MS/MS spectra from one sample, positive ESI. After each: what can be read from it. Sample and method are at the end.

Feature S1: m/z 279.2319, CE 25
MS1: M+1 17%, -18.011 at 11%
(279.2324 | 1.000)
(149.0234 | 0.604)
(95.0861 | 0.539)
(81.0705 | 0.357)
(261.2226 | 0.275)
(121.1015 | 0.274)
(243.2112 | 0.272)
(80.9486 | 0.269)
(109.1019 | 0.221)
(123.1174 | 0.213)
The ion is C18H31O2+. Retention 20.2 min.

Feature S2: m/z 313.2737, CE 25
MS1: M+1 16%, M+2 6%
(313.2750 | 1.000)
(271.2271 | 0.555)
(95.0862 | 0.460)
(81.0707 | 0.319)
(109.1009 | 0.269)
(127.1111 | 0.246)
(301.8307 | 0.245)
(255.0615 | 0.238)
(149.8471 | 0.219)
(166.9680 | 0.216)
Fragments: 109.1009 C8H13+, 95.0862 C7H11+, 81.0707 C6H9+. Ion formula probably C19H37O3+. Retention 20.2 min.

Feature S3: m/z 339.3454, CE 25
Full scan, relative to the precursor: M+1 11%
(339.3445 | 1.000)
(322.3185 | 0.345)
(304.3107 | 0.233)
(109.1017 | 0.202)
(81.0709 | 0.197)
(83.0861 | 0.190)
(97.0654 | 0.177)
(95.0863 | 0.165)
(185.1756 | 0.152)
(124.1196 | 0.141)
The ion is C22H44NO+. What was isolated is the M+1 isotope of that ion. Retention 20.1 min.

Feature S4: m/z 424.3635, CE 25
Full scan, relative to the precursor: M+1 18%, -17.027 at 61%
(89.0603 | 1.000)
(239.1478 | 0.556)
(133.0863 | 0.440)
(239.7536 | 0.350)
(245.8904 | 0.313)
Tentatively Laureth-5, CCCCCCCCCCCCOCCOCCOCCOCCOCCO or a related isomer (C22H46O6, [M+NH4]+). Retention 20.4 min.
Chance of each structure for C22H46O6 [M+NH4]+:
  Laureth-5, CCCCCCCCCCCCOCCOCCOCCOCCOCCO: 67%
  not listed: 33%

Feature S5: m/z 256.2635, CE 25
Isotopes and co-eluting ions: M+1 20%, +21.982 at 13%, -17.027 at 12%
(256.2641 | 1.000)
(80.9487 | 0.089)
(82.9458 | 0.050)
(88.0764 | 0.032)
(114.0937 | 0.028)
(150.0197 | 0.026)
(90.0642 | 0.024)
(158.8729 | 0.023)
The ion is C16H34NO+. A better scan would help confirm this. Retention 20.1 min.

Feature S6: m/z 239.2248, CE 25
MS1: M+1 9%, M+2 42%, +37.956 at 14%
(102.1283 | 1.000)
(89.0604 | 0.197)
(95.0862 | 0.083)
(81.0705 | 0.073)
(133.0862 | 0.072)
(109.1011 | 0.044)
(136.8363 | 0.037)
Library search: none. No confident formula. Fragments with one fitting formula: 102.1283 C6H16N+. Retention 20.2 min.

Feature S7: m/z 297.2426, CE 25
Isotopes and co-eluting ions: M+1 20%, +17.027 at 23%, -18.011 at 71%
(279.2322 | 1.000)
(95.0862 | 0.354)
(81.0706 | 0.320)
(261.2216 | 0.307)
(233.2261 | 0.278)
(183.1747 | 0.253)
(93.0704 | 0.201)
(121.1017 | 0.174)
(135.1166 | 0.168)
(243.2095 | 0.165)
The ion is C18H33O3+. Retention 20.2 min.

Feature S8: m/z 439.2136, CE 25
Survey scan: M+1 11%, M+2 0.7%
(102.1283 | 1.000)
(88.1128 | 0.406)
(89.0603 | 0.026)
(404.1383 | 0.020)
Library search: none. Candidate ion formulas, none certain: C27H27N4O2+ (score 0.27, explains 81%). Fragments with one fitting formula: 102.1283 C6H16N+, 88.1128 C5H14N+. Retention 20.2 min.

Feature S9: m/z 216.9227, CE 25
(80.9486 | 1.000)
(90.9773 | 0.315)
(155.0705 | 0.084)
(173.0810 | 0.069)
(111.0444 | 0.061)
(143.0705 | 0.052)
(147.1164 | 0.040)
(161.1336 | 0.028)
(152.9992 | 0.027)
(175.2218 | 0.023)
Probably not a sample metabolite as such: salt cluster ion, C2H2O4ClNa4+. Retention 20.3 min.

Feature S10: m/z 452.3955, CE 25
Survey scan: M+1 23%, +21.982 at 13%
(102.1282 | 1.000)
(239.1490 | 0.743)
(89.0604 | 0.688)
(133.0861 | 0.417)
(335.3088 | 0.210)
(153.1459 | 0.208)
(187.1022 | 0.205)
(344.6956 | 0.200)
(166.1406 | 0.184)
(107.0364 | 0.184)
Ion formula probably C24H54NO6+. Retention 20.1 min.

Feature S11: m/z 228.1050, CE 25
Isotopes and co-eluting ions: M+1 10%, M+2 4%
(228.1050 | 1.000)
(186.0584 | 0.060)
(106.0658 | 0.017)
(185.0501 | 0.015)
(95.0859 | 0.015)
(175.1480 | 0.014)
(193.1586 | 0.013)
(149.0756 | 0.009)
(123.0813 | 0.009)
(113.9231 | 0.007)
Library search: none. No confident formula. Neutral losses: C3H6 to 186.0584. Fragments with one fitting formula: 123.0813 C8H11O+, 106.0658 C7H8N+, 95.0859 C7H11+. Retention 20.2 min.

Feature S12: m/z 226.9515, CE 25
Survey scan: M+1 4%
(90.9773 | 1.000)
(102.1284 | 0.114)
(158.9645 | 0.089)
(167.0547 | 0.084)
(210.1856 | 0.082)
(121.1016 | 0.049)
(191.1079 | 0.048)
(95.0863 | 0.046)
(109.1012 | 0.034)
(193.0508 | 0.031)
Probably not a sample metabolite as such: salt cluster ion, C3HO4F3Na3+. Retention 20.3 min.

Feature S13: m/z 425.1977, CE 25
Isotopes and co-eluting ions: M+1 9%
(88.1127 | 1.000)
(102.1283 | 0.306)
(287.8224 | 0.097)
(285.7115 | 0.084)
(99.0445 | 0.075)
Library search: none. Candidate ion formulas, none certain: C26H25N4O2+ (score 0.47, explains 75%). Fragments with one fitting formula: 102.1283 C6H16N+, 99.0445 C5H7O2+, 88.1127 C5H14N+. Retention 20.2 min.

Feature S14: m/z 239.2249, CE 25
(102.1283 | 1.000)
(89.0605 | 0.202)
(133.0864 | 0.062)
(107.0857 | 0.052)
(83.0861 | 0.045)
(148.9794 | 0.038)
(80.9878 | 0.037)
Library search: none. No confident formula. Fragments with one fitting formula: 102.1283 C6H16N+. The spectrum may be mixed. Retention 20.1 min.

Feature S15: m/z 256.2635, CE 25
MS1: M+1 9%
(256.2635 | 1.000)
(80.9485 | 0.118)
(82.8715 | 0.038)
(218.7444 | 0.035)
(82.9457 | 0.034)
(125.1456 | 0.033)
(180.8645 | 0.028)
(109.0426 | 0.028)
Ion formula probably C16H34NO+. This ion alone may not settle the call. Retention 20.3 min.

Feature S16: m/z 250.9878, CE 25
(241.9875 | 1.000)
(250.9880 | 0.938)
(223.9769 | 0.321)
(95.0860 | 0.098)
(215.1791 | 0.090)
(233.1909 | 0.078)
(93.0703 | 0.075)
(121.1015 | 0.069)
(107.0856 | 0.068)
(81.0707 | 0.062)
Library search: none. No confident formula. Neutral losses: HCN to 223.9769. The spectrum may be mixed. Retention 20.1 min.

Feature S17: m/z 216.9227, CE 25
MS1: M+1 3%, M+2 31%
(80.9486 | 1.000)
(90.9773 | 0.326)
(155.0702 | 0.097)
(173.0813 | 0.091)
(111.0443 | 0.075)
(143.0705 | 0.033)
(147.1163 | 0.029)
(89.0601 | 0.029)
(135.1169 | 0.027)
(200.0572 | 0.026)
Probably not a sample metabolite as such: salt cluster ion, C2H2O4ClNa4+. Retention 20.2 min.

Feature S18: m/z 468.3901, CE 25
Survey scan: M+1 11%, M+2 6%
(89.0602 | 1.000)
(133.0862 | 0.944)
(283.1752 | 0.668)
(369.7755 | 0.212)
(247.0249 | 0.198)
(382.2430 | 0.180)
C24H54NO7+; most likely C24H50O7 as [M+NH4]+. No structure assigned. Likely class: Organooxygen compounds. Retention 20.3 min.
Chance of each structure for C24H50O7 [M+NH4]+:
  Hexaethylene glycol monododecyl ether, CCCCCCCCCCCCOCCOCCOCCOCCOCCOCCO: 15%
  CCCCCCCCCCC(C)OCCOCCOCCOCCOCCOCCO (in silico): 5%
  CCCCCCCC(CCCC)OCCOCCOCCOCCOCCOCCO: 4%
  not listed: 76%

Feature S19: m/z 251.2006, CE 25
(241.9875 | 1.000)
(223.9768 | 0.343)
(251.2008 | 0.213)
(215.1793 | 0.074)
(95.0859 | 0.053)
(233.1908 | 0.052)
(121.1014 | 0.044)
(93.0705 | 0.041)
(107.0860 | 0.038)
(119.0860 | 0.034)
The ion is C16H27O2+. Some main peaks are unassigned, so the spectrum may be mixed. The spectrum may be mixed. Retention 20.2 min.

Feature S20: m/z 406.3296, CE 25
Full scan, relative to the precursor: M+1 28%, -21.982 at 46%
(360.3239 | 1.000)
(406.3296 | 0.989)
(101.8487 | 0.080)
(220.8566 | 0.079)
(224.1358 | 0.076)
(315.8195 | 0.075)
Ion formula probably C23H45NNaO3+. A better scan would help confirm this. Retention 20.2 min.

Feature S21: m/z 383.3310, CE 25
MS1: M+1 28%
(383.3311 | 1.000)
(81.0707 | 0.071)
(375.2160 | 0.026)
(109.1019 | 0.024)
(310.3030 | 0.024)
Ion formula probably C27H43O+. Retention 20.1 min.
Chance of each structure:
  CC(C)CCCC(C)C1CCC2C3C(C=O)=C4C=CCCC4(C)C3CCC12C as [M+H]+: 27%
  CC(C)CCCC(C)C1CCC2C3CC(=O)C4=CC=CCC4(C)C3CCC12C as [M+H]+: 12%
  CC(C=O)CCCC(C)C1CCC2C3C=CC4=CCCCC4(C)C3CCC12C as [M+H]+: 9%
  CC(C)CCCC(C)C1CCC2C3C=CC4CC(=O)C=CC4(C)C3CCC12C as [M+H]+: 7%
  7beta-hydroperoxycholesterol, CC(C)CCCC(C)C1CCC2C3C(OO)C=C4CC(O)CCC4(C)C3CCC12C as [M+H-2H2O]+: 6%
  not listed: 39%

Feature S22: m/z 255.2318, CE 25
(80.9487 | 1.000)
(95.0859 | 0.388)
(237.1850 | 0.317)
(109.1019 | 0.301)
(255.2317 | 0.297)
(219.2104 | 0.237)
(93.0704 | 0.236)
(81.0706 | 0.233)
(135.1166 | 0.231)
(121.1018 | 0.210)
Fragments: 109.1019 C8H13+, 95.0859 C7H11+, 93.0704 C7H9+, 81.0706 C6H9+. The ion is C16H31O2+. The spectrum may be mixed. Retention 20.3 min.
Chance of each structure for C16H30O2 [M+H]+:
  11Z-Tetradecenyl acetate, CCC=CCCCCCCCCCCOC(C)=O: 8%
  16-Hexadecanolide, O=C1CCCCCCCCCCCCCCCO1: 6%
  not listed: 86%

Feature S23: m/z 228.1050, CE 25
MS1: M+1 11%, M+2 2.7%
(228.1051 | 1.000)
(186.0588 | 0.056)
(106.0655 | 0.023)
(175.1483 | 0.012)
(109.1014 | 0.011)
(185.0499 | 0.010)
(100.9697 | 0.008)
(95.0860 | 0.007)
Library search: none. Candidate ion formulas, none certain: C11H18NO2S+ (score 0.81, explains 76%). If right, neutral C11H17NO2S, [M+H]+. Neutral losses: C3H6 to 186.0588. Fragments with one fitting formula: 109.1014 C8H13+, 106.0655 C7H8N+, 95.0860 C7H11+. Retention 20.3 min.

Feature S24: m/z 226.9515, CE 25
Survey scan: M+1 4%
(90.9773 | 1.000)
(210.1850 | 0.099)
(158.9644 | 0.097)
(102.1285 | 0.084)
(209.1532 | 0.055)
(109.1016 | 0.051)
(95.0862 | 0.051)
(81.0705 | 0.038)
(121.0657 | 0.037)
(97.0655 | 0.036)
Probably not a sample metabolite as such: salt cluster ion, C3HO4F3Na3+. Retention 20.2 min.

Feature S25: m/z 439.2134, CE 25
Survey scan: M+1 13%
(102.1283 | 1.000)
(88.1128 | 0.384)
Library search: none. Candidate ion formulas, none certain: C27H27N4O2+ (score 0.62, explains 88%). If right, neutral C27H26N4O2, [M+H]+. Fragments with one fitting formula: 102.1283 C6H16N+, 88.1128 C5H14N+. Retention 20.3 min.

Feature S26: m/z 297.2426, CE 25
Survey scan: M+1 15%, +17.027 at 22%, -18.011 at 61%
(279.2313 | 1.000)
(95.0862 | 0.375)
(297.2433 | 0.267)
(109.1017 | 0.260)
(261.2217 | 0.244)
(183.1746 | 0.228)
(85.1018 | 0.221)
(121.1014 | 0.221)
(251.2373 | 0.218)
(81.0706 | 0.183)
Fragments: 261.2217 C18H29O+, 109.1017 C8H13+, 95.0862 C7H11+. The ion is C18H33O3+. Retention 20.4 min.

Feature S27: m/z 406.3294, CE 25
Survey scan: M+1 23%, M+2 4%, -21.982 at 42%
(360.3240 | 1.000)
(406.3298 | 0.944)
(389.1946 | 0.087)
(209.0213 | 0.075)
The ion is C23H45NNaO3+. Retention 20.3 min.

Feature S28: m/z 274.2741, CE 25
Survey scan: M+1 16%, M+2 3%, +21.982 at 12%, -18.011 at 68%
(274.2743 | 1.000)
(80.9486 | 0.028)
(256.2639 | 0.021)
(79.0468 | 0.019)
Ion formula probably C16H36NO2+. Retention 20.1 min.

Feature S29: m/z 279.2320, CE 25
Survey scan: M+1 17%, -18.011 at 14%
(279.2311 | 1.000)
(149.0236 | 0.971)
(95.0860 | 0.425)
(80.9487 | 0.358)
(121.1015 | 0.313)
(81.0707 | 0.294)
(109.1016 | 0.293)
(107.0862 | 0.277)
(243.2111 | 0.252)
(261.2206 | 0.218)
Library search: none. No confident formula. Neutral losses: 2 H2O to 243.2111. Fragments with one fitting formula: 121.1015 C9H13+, 109.1016 C8H13+, 107.0862 C8H11+, 95.0860 C7H11+, 81.0707 C6H9+. Retention 20.3 min.

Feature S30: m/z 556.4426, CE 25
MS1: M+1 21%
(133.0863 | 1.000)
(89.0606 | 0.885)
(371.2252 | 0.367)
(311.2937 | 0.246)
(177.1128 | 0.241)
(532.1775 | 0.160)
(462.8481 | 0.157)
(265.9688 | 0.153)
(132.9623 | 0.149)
Tentatively Octaethylene glycol monododecyl ether, CCCCCCCCCCCCOCCOCCOCCOCCOCCOCCOCCOCCO or a related isomer (C28H58O9, [M+NH4]+). A better scan would help confirm this. Retention 20.2 min.
Chance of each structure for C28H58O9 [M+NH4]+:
  Octaethylene glycol monododecyl ether, CCCCCCCCCCCCOCCOCCOCCOCCOCCOCCOCCOCCO: 66%
  not listed: 34%

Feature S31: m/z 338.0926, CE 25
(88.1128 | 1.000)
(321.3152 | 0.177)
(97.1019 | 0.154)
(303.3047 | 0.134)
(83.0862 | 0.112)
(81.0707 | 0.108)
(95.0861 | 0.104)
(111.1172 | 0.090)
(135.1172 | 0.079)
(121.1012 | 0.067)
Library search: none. No confident formula. Fragments with one fitting formula: 135.1172 C10H15+, 111.1172 C8H15+, 97.1019 C7H13+, 95.0861 C7H11+, 88.1128 C5H14N+, 83.0862 C6H11+, 81.0707 C6H9+. The spectrum may be mixed. Retention 20.3 min.

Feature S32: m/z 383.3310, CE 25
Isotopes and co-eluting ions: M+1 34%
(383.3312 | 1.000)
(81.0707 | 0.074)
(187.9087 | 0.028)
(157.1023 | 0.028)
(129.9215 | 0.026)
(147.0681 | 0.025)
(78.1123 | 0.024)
The ion is C27H43O+. A better scan would help confirm this. Retention 20.3 min.

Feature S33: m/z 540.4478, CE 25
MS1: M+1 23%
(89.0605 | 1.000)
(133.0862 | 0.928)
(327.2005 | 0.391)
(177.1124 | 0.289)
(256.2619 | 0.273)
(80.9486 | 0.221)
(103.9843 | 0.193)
Tentatively CCCCCCCCCCCCCCOCCOCCOCCOCCOCCOCCOCCO or a related isomer (C28H58O8, [M+NH4]+). Retention 20.2 min.
Chance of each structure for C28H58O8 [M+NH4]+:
  CCCCCCCCCCCCCCOCCOCCOCCOCCOCCOCCOCCO: 58%
  not listed: 42%

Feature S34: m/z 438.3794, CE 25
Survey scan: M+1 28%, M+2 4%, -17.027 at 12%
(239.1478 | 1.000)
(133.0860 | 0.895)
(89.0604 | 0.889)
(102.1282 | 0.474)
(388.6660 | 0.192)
Ion formula probably C23H52NO6+. Likely class: Organooxygen compounds. Retention 20.2 min.

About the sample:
Source: Homo sapiens
Instrument: Thermo Q Exactive Orbitrap
Sample metadata: a blank or control run
Material: renal cancer cells
Extract: methanol-chloroform lipid extraction
Medium: DMEM with 10% fetal bovine serum
Method: positive ion mode
Strain: RCC4
Genotype: control shRNA (shNC)
Dataset: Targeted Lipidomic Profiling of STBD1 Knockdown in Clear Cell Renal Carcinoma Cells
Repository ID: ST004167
